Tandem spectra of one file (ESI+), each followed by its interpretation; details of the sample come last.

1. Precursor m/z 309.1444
m/z 246.1125 [12%] = C14H16NO3+, 247.1447 [12%] = C14H19N2O2+, 263.1383 [13%], 264.1238 [8%] = C14H18NO4+, 265.1550 [10%] = C14H21N2O3+, 273.1210 [8%], 291.0969 [17%], 291.1335 [40%], 292.1187 [14%] = C15H18NO5+, 309.1449 [100%] = C15H21N2O5+ precursor.
-> Composition C15H21N2O5+; not identified further. RT 3.1 min.

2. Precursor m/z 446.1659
m/z 301.1077 [44%] = C17H17O5+, 319.1183 [36%] = C17H19O6+, 329.1027 [42%] = C18H17O6+, 347.1128 [81%] = C18H19O7+, 365.0858 [30%], 365.1239 [79%] = C18H21O8+, 375.1060 [51%], 383.1362 [40%] = C18H23O9+, 393.1184 [100%] = C19H21O9+, 411.1307 [94%] = C19H23O10+.
-> C19H28NO11+; most likely C19H24O11 as [M+NH4]+. No structure assigned. RT 3.1 min.

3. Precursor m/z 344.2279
m/z 89.0603 [100%] = C4H9O2+, 133.0860 [73%], 177.1124 [13%] = C8H17O4+, 263.0930 [15%], 281.1019 [13%], 291.0882 [13%], 309.0988 [25%], 309.1354 [12%], 327.1097 [16%], 327.2013 [31%] = C14H31O8+.
-> Likely heptaethylene glycol, OCCOCCOCCOCCOCCOCCOCCO or a close isomer (C14H30O8, [M+NH4]+). RT 3.1 min.
Possible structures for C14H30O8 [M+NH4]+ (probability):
heptaethylene glycol, OCCOCCOCCOCCOCCOCCOCCO, p=15%
other, p=85%

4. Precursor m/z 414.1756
m/z 287.1279 [38%] = C17H19O4+, 315.1228 [51%] = C18H19O5+, 333.0964 [63%], 333.1335 [57%] = C18H21O6+, 351.1078 [50%] = C17H19O8+, 361.0906 [50%], 361.1288 [68%] = C19H21O7+, 379.1017 [100%], 379.1401 [91%] = C19H23O8+, 397.1056 [61%].
-> C19H28NO9+; most likely C19H24O9 as [M+NH4]+. No structure assigned. RT 3.2 min.

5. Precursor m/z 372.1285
m/z 273.1125 [49%], 291.0867 [50%] = C15H15O6+, 291.1230 [56%], 309.0972 [43%] = C15H17O7+, 319.0816 [40%] = C16H15O7+, 319.1182 [82%], 337.0919 [70%] = C16H17O8+, 337.1286 [100%], 355.1021 [38%], 355.1397 [54%].
-> Composition C16H22NO9+; not identified further. RT 3.2 min.

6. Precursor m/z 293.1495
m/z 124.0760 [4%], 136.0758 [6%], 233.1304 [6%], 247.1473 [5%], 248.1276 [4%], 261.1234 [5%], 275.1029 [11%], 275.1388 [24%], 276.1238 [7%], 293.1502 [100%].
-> Composition C15H21N2O4+; not identified further. RT 3.2 min.

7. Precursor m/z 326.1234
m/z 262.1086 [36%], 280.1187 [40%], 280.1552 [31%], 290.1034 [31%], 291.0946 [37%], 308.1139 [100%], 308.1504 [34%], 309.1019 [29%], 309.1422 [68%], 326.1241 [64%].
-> C15H20NO7+; most likely C15H19NO7 as [M+H]+. No structure assigned. RT 3.2 min.

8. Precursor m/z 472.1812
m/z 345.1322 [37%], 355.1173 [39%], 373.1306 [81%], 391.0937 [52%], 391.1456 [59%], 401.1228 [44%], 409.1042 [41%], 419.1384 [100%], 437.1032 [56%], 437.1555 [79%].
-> C21H30NO11+; most likely C21H26O11 as [M+NH4]+. No structure assigned. RT 3.3 min.

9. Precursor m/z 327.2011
m/z 89.0603 [100%] = C4H9O2+, 133.0860 [53%], 177.1123 [8%] = C8H17O4+, 189.0909 [5%], 217.0859 [6%], 263.0924 [8%], 309.1031 [5%], 309.1435 [7%], 310.1304 [10%], 327.2000 [17%] = C14H31O8+ precursor.
-> [M+H]+ of C14H30O8; a weak lead is heptaethylene glycol, OCCOCCOCCOCCOCCOCCOCCO or something close to it. RT 3.3 min.
Possible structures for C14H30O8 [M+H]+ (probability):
heptaethylene glycol, OCCOCCOCCOCCOCCOCCOCCO, p=14%
other, p=86%

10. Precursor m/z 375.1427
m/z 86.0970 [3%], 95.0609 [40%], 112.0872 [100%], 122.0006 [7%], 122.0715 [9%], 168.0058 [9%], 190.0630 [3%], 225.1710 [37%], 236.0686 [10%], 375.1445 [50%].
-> Best ion formula, uncertain: C20H23O7+. Possibly formed in the source. RT 3.3 min.

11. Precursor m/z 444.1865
m/z 345.0968 [51%] = C18H17O7+, 345.1341 [59%] = C19H21O6+, 363.1076 [78%] = C18H19O8+, 363.1451 [50%] = C19H23O7+, 373.1293 [49%] = C20H21O7+, 381.1151 [46%], 391.1012 [61%], 391.1403 [76%] = C20H23O8+, 409.1065 [100%], 427.1147 [42%].
-> C20H30NO10+; most likely C20H26O10 as [M+NH4]+. No structure assigned. RT 3.3 min.

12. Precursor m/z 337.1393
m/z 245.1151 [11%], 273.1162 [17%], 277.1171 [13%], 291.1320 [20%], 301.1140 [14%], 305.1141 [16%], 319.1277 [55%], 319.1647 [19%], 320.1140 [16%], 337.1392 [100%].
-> Best ion formula, uncertain: C16H21N2O6+. This scan alone may not settle the call. RT 3.3 min.

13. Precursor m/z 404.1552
m/z 259.0967 [32%] = C15H15O4+, 263.0920 [33%] = C14H15O5+, 277.1075 [41%] = C15H17O5+, 305.1024 [71%] = C16H17O6+, 323.1127 [95%] = C16H19O7+, 333.0967 [34%] = C17H17O7+, 341.1231 [51%] = C16H21O8+, 351.1073 [90%] = C17H19O8+, 351.1446 [42%], 369.1177 [100%].
-> C17H26NO10+; most likely C17H22O10 as [M+NH4]+. No structure assigned. RT 3.3 min.

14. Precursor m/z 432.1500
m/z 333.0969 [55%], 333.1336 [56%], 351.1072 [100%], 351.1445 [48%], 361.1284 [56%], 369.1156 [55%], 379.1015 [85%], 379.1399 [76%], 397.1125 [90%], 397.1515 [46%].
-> C18H26NO11+; most likely C18H22O11 as [M+NH4]+. No structure assigned. RT 3.3 min.

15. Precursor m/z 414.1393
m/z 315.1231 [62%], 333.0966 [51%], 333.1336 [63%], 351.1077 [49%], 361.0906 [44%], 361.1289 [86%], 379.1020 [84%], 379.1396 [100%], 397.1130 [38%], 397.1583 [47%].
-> C18H24NO10+; most likely C18H20O10 as [M+NH4]+. No structure assigned. RT 3.4 min.

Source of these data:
Source given for the study: environmental samples
Mass spectrometer: Q Exactive
Study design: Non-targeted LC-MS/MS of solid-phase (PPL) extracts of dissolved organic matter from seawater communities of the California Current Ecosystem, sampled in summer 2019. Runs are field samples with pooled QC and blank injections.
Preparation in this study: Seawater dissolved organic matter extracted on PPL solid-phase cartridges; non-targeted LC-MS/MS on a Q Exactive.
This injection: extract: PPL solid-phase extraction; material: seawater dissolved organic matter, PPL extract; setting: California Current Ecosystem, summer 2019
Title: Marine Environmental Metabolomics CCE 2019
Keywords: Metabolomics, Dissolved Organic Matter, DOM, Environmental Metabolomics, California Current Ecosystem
